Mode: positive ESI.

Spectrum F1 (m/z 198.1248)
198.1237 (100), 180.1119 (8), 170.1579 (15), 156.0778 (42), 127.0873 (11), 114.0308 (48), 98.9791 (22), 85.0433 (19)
Tentative composition C9H16N3O2+. The call may need more than this one scan. tR 237 s.
Peak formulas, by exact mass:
- 198.1237: C9H16N3O2+ precursor
- 180.1119: C9H14N3O+ loss of H2O
- 156.0778: C6H10N3O2+ loss of C3H6
- 127.0873: C6H11N2O+ loss of C3H5NO
- 114.0308: C3H4N3O2+ loss of C6H12

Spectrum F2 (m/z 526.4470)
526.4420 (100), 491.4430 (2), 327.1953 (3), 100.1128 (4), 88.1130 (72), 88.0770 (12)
By mass alone: 100.1128 C6H14N+, 88.1130 C5H14N+. Formula candidates: C31H60NO5+ (49% of fragment height). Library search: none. tR 237 s.

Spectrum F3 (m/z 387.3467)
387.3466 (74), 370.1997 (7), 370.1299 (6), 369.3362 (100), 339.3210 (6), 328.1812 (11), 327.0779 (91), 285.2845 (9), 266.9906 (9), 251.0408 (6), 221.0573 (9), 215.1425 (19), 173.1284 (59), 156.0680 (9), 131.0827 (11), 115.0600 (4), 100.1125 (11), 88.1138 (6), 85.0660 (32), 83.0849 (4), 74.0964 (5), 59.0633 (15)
Tentatively the lipid MG 20:0 (C23H46O4, [M+H]+). tR 239 s.

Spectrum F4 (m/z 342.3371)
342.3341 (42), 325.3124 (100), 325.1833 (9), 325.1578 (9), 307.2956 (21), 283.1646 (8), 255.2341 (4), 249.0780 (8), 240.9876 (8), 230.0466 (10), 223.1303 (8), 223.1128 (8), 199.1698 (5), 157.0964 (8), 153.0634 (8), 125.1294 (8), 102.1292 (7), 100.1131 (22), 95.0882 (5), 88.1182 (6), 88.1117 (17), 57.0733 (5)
Tentative composition C21H44NO2+. tR 242 s.
Peak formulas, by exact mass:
- 342.3341: C21H44NO2+ precursor
- 325.3124: C21H41O2+ loss of NH3
- 199.1698: C12H23O2+
- 100.1131: C6H14N+
- 88.1117: C5H14N+

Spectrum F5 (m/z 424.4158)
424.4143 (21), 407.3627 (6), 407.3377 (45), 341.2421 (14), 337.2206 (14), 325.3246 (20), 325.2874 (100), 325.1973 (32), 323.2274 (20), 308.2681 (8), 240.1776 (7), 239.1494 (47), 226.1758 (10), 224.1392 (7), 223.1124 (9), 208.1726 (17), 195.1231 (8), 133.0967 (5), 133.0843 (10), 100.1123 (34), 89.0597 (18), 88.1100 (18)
By mass alone: 133.0967 C5H13N2O2+, 100.1123 C6H14N+, 89.0597 C4H9O2+. Formula: undetermined. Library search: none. tR 242 s.

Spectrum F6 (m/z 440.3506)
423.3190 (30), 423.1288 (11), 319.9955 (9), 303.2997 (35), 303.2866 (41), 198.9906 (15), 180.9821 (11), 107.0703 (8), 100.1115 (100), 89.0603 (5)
By mass alone: 107.0703 C4H11O3+, 100.1115 C6H14N+. Formula: undetermined. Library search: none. tR 242 s.

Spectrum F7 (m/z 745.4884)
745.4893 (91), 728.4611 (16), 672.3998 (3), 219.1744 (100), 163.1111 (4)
[M+NH4]+ of C44H61N3O6; best candidate, uncertain: CC(C)(C)c1cc(Cn2c(=O)n(Cc3cc(C(C)(C)C)c(O)c(C(C)(C)C)c3)c(=O)n(Cc3cc(C(C)(C)C)c(O)c(C(C)(C)C)c3)c2=O)ccc1O. Class: Benzene and substituted derivatives. tR 251 s.
Chance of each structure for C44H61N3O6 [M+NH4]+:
- CC(C)(C)c1cc(Cn2c(=O)n(Cc3cc(C(C)(C)C)c(O)c(C(C)(C)C)c3)c(=O)n(Cc3cc(C(C)(C)C)c(O)c(C(C)(C)C)c3)c2=O)ccc1O, p=0.67
- not listed, p=0.33
Peak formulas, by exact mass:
- 745.4893: C44H65N4O6+ precursor
- 728.4611: C44H62N3O6+ loss of NH3
- 219.1744: C15H23O+
- 163.1111: C11H15O+

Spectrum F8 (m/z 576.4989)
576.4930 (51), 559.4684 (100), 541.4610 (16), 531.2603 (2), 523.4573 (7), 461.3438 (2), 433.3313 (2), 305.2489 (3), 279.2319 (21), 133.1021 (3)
Precursor loses H2O + NH3 to 541.4610. Formula candidates: C36H66NO4+ (70% of fragment height). If right, neutral C36H62O4, [M+NH4]+. Assuming C36H66NO4+: peaks explained: 559.4684 C36H63O4+, 541.4610 C36H61O3+, 279.2319 C18H31O2+. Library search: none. tR 254 s.

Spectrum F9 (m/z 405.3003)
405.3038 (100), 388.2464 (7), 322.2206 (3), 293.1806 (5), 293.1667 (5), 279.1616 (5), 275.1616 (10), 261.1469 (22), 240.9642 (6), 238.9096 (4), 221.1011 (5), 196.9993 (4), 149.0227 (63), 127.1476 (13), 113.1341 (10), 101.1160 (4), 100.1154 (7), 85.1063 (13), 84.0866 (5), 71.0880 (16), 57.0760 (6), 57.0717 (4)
Ion C25H41O4+, likely [M+H]+ of C25H40O4; structure open. This scan alone may not settle the call. tR 257 s.
Chance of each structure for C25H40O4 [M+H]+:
- CCCCCCCCCOC(=O)c1ccccc1C(=O)OCC(C)CC(C)(C)C, p=0.07
- CC(C)CCCCCCOC(=O)c1ccccc1C(=O)OCCCCCC(C)C, p=0.06
- 2-(15-methylhexadecoxycarbonyl)benzoic acid, CC(C)CCCCCCCCCCCCCCOC(=O)c1ccccc1C(=O)O, p=0.03
- 2-(14-methylhexadecoxycarbonyl)benzoic acid, CCC(C)CCCCCCCCCCCCCOC(=O)c1ccccc1C(=O)O, p=0.03
- 2-O-(6-methylheptyl) 1-O-nonyl benzene-1,2-dicarboxylate, CCCCCCCCCOC(=O)c1ccccc1C(=O)OCCCCCC(C)C, p=0.03
- not listed, p=0.78
Peak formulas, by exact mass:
- 405.3038: C25H41O4+ precursor
- 261.1469: C16H21O3+
- 149.0227: C8H5O3+
- 127.1476: C9H19+

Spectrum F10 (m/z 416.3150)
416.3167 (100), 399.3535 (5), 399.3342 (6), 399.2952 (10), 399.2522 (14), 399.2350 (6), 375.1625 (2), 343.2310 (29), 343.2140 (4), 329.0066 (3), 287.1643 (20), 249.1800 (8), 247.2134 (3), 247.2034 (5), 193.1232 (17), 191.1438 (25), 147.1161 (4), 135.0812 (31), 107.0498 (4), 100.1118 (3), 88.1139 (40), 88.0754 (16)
The ion is C26H42NO3+. This scan alone may not settle the call. tR 258 s.

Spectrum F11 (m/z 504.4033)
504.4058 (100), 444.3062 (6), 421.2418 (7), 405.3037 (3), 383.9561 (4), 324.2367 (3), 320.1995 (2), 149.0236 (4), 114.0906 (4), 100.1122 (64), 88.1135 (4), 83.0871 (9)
Tentative composition C31H54NO4+. This scan alone may not settle the call. tR 258 s.
Chance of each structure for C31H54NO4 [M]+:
- CCCCC(C[N+]1(C)CCCCC1)OCCCCCCCCCCOCC1COc2ccccc2O1, p=0.09
- C[N+]1(CCCCCCOCCCCCCCCCCOCC2COc3ccccc3O2)CCCCC1, p=0.03
- not listed, p=0.88
Peak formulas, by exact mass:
- 504.4058: C31H54NO4+ precursor
- 149.0236: C8H5O3+
- 114.0906: C6H12NO+
- 100.1122: C6H14N+

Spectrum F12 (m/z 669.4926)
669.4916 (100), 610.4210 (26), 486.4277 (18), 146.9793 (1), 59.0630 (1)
Tentatively the lipid SM 30:1;O2 (C35H71N2O6P, [M+Na]+). tR 259 s.
Peak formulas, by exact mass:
- 669.4916: C35H71N2NaO6P+ precursor
- 610.4210: C32H62NNaO6P+ loss of C3H9N

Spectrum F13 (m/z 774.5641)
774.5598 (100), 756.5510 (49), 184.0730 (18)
Probably PC 34:2;O, C42H80NO9P, as [M+H]+. tR 261 s.
Peak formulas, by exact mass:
- 774.5598: C42H81NO9P+ precursor
- 756.5510: C42H79NO8P+ loss of H2O
- 184.0730: C5H15NO4P+

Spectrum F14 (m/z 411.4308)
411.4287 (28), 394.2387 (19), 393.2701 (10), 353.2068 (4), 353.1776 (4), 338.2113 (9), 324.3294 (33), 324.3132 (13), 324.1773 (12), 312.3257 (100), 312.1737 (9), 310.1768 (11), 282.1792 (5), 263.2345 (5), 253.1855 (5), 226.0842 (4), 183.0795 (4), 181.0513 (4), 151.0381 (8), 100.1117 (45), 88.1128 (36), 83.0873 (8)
Tentative composition C26H55N2O+. This scan alone may not settle the call. tR 262 s.
Chance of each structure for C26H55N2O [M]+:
- dimethyl-[3-(octadecanoylamino)propyl]-propylazanium, CCCCCCCCCCCCCCCCCC(=O)NCCC[N+](C)(C)CCC, p=0.07
- diethyl-methyl-[3-(octadecanoylamino)propyl]azanium, CCCCCCCCCCCCCCCCCC(=O)NCCC[N+](C)(CC)CC, p=0.06
- not listed, p=0.87
Peak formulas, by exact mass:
- 411.4287: C26H55N2O+ precursor
- 312.3257: C20H42NO+ loss of C6H13N
- 100.1117: C6H14N+
- 88.1128: C5H14N+

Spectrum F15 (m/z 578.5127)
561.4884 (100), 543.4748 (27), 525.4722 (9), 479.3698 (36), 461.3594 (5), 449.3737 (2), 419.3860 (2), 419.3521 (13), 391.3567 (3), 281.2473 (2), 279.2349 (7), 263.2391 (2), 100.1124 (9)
Ion C36H68NO4+, likely [M+NH4]+ of C36H64O4; structure open. Class: Fatty Acyls. This scan alone may not settle the call. tR 263 s.
Chance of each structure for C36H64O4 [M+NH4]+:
- CCCCCCC1C=CC(CCCCCCCC(=O)O)C(C=CCCCCCCCC(=O)O)C1CCCCCC, p=0.24
- CCCCCC=CCC1C(CCCCCC)C=CC(CCCCCCCC(=O)O)C1CCCCCCCC(=O)O, p=0.10
- CCCCCC1C=CC(CCCCCCCCC(=O)O)C(C=CCCCCCCCCC(=O)O)C1CCCCC, p=0.06
- not listed, p=0.60
Peak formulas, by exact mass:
- 561.4884: C36H65O4+ loss of NH3
- 543.4748: C36H63O3+ loss of H2O + NH3
- 419.3521: C27H47O3+

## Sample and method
Organism or sample type: Homo sapiens
Clinical group: healthy control
Material: plasma
Method: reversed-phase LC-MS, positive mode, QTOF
Treatment: rest
Dataset: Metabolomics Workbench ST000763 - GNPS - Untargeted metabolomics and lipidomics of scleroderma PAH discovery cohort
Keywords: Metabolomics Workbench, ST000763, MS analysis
